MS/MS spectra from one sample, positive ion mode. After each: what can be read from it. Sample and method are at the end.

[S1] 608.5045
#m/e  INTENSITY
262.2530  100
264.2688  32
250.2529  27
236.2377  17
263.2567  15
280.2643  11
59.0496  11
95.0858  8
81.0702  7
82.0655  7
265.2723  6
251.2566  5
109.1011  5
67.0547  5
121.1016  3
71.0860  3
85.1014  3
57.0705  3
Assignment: Best ion formula, uncertain: C40H66NO3+. (p = 0.51). Observed at 6.0 min.
Peak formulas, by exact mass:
- 59.0496 C3H7O+
- 67.0547 C5H7+
- 81.0702 C6H9+
- 82.0655 C5H8N+
- 95.0858 C7H11+
- 109.1011 C8H13+
- 236.2377 C16H30N+
- 250.2529 C17H32N+
- 262.2530 C18H32N+
- 264.2688 C18H34N+
- 280.2643 C18H34NO+

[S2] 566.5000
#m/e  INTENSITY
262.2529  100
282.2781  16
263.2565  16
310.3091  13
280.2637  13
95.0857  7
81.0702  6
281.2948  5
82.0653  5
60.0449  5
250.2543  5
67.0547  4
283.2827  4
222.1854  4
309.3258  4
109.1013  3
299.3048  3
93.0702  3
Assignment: Best ion formula, uncertain: C31H68NO7+. This spectrum alone may not be enough to confirm it. (p = 0.51). Observed at 6.1 min.
Peak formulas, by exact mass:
- 67.0547 C5H7+
- 81.0702 C6H9+
- 95.0857 C7H11+
- 250.2543 C17H32N+
- 262.2529 C18H32N+
- 280.2637 C18H34NO+
- 282.2781 C18H36NO+
- 310.3091 C20H40NO+

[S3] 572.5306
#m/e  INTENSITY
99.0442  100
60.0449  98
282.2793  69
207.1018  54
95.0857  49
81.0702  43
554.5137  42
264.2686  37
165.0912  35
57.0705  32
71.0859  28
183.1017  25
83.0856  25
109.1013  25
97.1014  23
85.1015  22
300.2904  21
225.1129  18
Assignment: Low-mass fragments fit 109.1013 C8H13+, 97.1014 C7H13+, 95.0857 C7H11+, 85.1015 C6H13+, 83.0856 C6H11+, 81.0702 C6H9+, 71.0859 C5H11+, 60.0449 C2H6NO+, 57.0705 C4H9+. Formula: undetermined. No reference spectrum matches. Observed at 5.9 min.

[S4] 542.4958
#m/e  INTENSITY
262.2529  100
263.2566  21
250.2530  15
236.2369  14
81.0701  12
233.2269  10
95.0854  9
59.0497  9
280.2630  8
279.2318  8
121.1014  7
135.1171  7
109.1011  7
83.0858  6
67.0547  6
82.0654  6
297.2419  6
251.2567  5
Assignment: A weak lead: Cer 36:4;O2, C36H65NO3, [M+H-H2O]+. (p = 0.57). Observed at 6.2 min.
Peak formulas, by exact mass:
- 59.0497 C3H7O+
- 67.0547 C5H7+
- 81.0701 C6H9+
- 82.0654 C5H8N+
- 83.0858 C6H11+
- 95.0854 C7H11+
- 109.1011 C8H13+
- 121.1014 C9H13+
- 135.1171 C10H15+
- 233.2269 C17H29+
- 236.2369 C16H30N+
- 250.2530 C17H32N+
- 262.2529 C18H32N+
- 279.2318 C18H31O2+
- 280.2630 C18H34NO+

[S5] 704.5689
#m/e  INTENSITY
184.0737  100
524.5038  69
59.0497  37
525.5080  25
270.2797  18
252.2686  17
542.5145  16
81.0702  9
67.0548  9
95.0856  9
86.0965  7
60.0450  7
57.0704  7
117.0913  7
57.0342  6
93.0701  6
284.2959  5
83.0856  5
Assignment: Losses from the precursor: C6H10O5 to 542.5145, C6H12O6 to 524.5038. Low-mass fragments fit 95.0856 C7H11+, 93.0701 C7H9+, 86.0965 C5H12N+, 83.0856 C6H11+, 81.0702 C6H9+, 67.0548 C5H7+, 60.0450 C2H6NO+, 59.0497 C3H7O+, 57.0704 C4H9+, 57.0342 C3H5O+. Formula: undetermined. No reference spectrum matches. Observed at 6.1 min.

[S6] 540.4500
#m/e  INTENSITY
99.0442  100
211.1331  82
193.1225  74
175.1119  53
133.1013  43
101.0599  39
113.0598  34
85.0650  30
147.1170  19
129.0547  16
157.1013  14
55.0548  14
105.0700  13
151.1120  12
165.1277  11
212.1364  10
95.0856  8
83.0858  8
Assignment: Low-mass fragments fit 157.1013 C12H13+, 147.1170 C11H15+, 133.1013 C10H13+, 105.0700 C8H9+, 95.0856 C7H11+, 83.0858 C6H11+, 55.0548 C4H7+. Formula: undetermined. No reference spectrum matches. Observed at 6.2 min.

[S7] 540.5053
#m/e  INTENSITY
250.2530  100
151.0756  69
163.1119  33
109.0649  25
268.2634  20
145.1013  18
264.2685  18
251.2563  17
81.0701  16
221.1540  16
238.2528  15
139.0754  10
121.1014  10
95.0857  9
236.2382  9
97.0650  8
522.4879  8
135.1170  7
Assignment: Low-mass fragments fit 145.1013 C11H13+, 135.1170 C10H15+, 121.1014 C9H13+, 95.0857 C7H11+, 81.0701 C6H9+. Formula: undetermined. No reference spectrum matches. Observed at 6.0 min.

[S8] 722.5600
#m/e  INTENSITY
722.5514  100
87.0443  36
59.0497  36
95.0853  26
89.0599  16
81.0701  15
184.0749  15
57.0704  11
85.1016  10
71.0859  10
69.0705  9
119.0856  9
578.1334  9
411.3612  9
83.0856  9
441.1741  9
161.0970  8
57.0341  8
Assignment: Low-mass fragments fit 119.0856 C9H11+, 95.0853 C7H11+, 89.0599 C4H9O2+, 87.0443 C4H7O2+, 85.1016 C6H13+, 83.0856 C6H11+, 81.0701 C6H9+, 71.0859 C5H11+, 69.0705 C5H9+, 59.0497 C3H7O+, 57.0704 C4H9+, 57.0341 C3H5O+. Commonly read as 89.0599 (polyethylene glycol unit), though other structures fit. Formula candidates: C42H76NO8+ (92% of fragment height). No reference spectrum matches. Observed at 6.2 min.

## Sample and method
Species: Homo sapiens
Instrument: Q Exactive
Time: day 1
Material: feces
Extract: ethanol-water (9:1)
Method: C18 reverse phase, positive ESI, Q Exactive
Keywords: SEED, untargeted metabolomics, fecal
Repository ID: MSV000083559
